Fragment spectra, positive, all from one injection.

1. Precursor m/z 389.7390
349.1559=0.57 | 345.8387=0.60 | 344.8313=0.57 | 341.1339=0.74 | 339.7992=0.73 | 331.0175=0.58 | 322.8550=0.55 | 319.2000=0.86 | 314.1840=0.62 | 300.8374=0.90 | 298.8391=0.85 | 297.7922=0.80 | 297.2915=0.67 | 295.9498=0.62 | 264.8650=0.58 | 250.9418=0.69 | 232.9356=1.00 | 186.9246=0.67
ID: Reads as inorganic or metal-containing ion. RT 735 s.

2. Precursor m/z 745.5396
745.5458=0.44 [precursor] | 743.5441=0.15 | 743.5023=0.12 | 741.4974=0.12 | 717.5402=0.09 | 659.4529=0.09 | 629.5067=0.11 [C47H65+] | 612.3848=0.10 | 482.2485=0.08 | 465.3003=0.09 [C30H41O4+] | 463.4667=0.08 | 463.2821=1.00 [C30H39O4+] | 413.3075=0.11 | 355.2247=0.11 | 353.2407=0.11 | 347.2520=0.10 | 273.1671=0.09 | 231.2098=0.09 [C17H27+]
ID: Best ion formula, uncertain: C48H73O6+. RT 714 s.

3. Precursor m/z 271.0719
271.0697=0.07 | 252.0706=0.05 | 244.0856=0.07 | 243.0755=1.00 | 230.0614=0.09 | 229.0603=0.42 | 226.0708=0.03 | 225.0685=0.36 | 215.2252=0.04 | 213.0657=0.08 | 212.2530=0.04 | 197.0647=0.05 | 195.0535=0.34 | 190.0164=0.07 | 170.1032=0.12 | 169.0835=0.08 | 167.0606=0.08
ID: Neutral losses: C2H2O to 229.0603. RT 262 s.

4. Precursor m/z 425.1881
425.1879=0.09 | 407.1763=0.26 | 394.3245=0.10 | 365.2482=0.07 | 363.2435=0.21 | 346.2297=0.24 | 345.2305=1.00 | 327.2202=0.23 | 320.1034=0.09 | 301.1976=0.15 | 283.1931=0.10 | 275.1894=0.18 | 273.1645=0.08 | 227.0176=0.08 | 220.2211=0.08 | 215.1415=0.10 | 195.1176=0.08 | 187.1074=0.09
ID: Neutral losses: H2O to 407.1763, SO3 to 345.2305. RT 411 s.

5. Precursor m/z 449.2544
447.3389=0.05 | 447.2889=0.13 | 370.3015=0.17 | 369.2970=1.00 [C20H42NaO4+ (SO3 lost)] | 369.0450=0.05 | 357.1634=0.06 | 357.0233=0.06 | 353.9544=0.06 | 337.2242=0.06 | 332.0801=0.06 | 280.2108=0.06 | 269.2603=0.05 | 255.8032=0.06 | 237.0208=0.06 | 236.1314=0.07 | 215.1394=0.08 | 208.1230=0.05 | 183.0255=0.06
ID: Best ion formula, uncertain: C20H42NaO7S+. RT 439 s.
Chance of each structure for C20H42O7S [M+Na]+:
38% 2-[2-(2-tetradecoxyethoxy)ethoxy]ethyl hydrogen sulfate, CCCCCCCCCCCCCCOCCOCCOCCOS(=O)(=O)O
62% none of these

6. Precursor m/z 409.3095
356.1115=0.33 | 353.2066=0.12 | 350.3410=0.12 | 339.2398=0.14 | 300.0704=0.14 | 285.2696=0.12 | 285.1847=0.16 [C19H25O2+] | 282.1566=0.13 | 268.1466=0.16 [C18H20O2+•] | 257.2011=0.13 | 231.1737=0.14 [C16H23O+] | 230.1290=0.15 [C15H18O2+•] | 229.1239=0.18 | 227.1433=0.17 [C16H19O+] | 215.1460=0.15 | 211.1102=0.11 | 189.1271=1.00 [C13H17O+] | 189.0908=0.71 [C12H13O2+]
ID: Best ion formula, uncertain: C28H41O2+. RT 544 s.

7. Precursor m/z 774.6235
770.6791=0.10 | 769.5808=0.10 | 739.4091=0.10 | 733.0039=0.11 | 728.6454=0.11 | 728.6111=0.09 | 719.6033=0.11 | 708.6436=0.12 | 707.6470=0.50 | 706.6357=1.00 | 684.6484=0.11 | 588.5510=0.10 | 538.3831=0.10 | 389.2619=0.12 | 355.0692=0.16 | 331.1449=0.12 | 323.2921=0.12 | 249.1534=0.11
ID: Best ion formula, uncertain: C47H84NO7+. RT 698 s.

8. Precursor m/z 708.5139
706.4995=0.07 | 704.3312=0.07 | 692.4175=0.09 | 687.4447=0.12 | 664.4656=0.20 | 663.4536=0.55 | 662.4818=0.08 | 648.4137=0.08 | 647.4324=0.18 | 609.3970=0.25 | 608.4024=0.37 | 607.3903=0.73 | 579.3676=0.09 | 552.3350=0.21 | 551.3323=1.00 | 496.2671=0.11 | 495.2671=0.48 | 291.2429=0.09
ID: Ranked ion formulas (unconfirmed): C51H66NO+ (63% of fragment height). RT 682 s.

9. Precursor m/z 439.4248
437.4600=0.06 | 437.2603=0.07 | 423.3609=0.07 | 410.1888=0.05 | 369.2541=0.08 | 278.8230=0.07 | 267.1667=0.06 | 258.2552=0.06 | 257.2538=0.09 | 253.1604=0.07 | 245.1939=0.06 | 241.2350=0.11 | 240.2329=1.00 [C15H30NO+] | 238.1642=0.07 | 221.1594=0.10 | 212.2001=0.09 [C13H26NO+] | 201.1613=0.07 | 187.1399=0.06
ID: C27H55N2O2+; most likely C27H54N2O2 as [M+H]+. No structure assigned. RT 539 s.
Chance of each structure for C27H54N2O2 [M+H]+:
35% N-[3-(dodecanoylamino)propyl]dodecanamide, CCCCCCCCCCCC(=O)NCCCNC(=O)CCCCCCCCCCC
65% none of these

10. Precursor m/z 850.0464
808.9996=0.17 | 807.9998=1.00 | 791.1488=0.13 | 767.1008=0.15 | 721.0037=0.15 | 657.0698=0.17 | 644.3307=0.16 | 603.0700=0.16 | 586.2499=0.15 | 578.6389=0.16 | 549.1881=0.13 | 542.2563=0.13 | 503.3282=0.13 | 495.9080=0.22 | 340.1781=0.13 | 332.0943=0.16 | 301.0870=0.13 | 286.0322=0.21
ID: Neutral losses: C3H6 to 807.9998, C5H7NO3 to 721.0037. RT 203 s.

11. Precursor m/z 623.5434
622.0325=0.04 | 324.2722=0.13 | 323.2664=0.86 | 264.2238=0.05 | 263.2163=0.14 | 262.2136=1.00 [C15H29NNaO+]
ID: Best ion formula, uncertain: C34H72N4NaO4+. RT 318 s.

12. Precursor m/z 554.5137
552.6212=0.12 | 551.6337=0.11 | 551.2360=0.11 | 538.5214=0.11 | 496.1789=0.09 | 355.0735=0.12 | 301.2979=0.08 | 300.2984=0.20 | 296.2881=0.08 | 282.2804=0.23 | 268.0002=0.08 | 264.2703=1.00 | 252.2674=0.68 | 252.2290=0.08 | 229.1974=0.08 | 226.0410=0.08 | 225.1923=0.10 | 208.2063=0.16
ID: Ion formula C34H68NO4+; adduct and structure open. RT 631 s.

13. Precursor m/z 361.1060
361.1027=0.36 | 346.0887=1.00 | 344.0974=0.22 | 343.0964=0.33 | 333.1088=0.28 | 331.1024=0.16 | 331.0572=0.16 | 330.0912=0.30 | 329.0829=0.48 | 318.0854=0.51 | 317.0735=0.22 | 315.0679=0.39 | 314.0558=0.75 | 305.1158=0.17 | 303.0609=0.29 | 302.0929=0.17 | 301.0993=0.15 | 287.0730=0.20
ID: Best ion formula, uncertain: C22H17O5+. RT 361 s.

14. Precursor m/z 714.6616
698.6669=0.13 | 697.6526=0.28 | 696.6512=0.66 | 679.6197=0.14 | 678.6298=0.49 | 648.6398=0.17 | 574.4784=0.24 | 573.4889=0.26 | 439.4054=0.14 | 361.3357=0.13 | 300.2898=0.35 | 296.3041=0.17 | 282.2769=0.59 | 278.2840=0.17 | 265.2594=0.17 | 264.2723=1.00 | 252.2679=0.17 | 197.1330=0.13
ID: Ion formula C43H88NO6+; adduct and structure open. This scan alone may not settle the call. RT 657 s.

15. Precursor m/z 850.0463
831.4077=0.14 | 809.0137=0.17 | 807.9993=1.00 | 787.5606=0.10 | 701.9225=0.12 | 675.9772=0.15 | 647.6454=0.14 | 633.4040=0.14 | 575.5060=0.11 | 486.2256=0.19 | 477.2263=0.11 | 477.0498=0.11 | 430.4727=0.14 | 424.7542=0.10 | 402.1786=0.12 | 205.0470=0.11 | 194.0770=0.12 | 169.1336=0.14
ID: Neutral losses: C3H6 to 807.9993. RT 330 s.

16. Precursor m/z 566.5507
549.5516=0.06 | 452.9281=0.08 | 419.2413=0.07 | 300.2685=0.06 [C21H34N+] | 299.3105=0.06 | 289.1520=0.06 | 284.2885=0.06 | 282.2801=0.10 [C18H36NO+] | 265.2684=0.06 | 264.2718=0.05 | 259.9988=0.06 | 236.2402=0.20 | 227.2253=0.06 | 226.2298=0.11 | 224.2380=0.10 [C15H30N+] | 209.2065=0.12 | 208.2059=1.00 [C14H26N+] | 196.2070=0.11
ID: Best ion formula, uncertain: C36H72NO3+. Likely class: Sphingolipids. This scan alone may not settle the call. RT 696 s.

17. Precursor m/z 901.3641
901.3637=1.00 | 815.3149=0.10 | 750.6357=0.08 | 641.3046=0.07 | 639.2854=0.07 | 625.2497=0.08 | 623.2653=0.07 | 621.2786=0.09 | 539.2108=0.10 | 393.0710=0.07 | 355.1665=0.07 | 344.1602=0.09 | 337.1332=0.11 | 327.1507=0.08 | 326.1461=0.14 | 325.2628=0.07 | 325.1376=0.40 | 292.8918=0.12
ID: Best ion formula, uncertain: C40H62NaO21+. Another ion of the same compound would help confirm this. RT 370 s.

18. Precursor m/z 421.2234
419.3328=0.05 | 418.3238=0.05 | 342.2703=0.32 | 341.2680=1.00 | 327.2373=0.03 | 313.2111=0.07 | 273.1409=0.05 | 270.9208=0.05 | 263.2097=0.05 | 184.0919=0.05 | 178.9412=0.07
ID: Best ion formula, uncertain: C18H38NaO7S+. RT 391 s.

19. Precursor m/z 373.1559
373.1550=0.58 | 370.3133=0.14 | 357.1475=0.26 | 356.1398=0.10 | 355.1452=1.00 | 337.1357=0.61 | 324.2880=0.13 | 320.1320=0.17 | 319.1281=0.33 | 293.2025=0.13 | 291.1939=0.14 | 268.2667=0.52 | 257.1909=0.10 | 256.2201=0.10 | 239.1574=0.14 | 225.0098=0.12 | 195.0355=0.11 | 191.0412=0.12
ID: Neutral losses: H2O to 355.1452, 2 H2O to 337.1357. RT 372 s.

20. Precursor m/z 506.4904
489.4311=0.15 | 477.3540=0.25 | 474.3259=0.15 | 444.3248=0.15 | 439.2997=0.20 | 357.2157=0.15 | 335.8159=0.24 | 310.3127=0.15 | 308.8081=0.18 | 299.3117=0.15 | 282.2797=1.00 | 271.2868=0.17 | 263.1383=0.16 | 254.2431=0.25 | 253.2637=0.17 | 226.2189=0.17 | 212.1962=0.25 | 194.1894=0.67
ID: Best ion formula, uncertain: C33H64NO2+. Another ion of the same compound would help confirm this. Some main peaks are unassigned, so the spectrum may be mixed. RT 635 s.

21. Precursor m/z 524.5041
522.5826=0.06 | 522.4714=0.05 | 488.4839=0.05 [C33H62NO+ (2 H2O lost)] | 468.2451=0.05 | 330.2163=0.06 | 299.1817=0.08 | 298.1327=0.07 | 266.1183=0.06 | 219.2122=0.10 | 213.2043=0.08 | 212.1962=0.08 | 211.1537=0.09 | 210.2183=0.06 | 208.2088=0.12 | 196.1941=0.05 | 195.1924=0.10 | 194.1899=1.00 [C13H24N+] | 182.1896=0.16 [C12H24N+]
ID: Tentatively the lipid Cer 33:1;O2 (C33H65NO3, [M+H]+). RT 635 s.

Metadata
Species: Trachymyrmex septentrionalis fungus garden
Acquired on: maXis
Extract: dichloromethane/methanol
Method: C18 reversed phase, ESI, maXis Q-TOF
Material: fungus garden
Study: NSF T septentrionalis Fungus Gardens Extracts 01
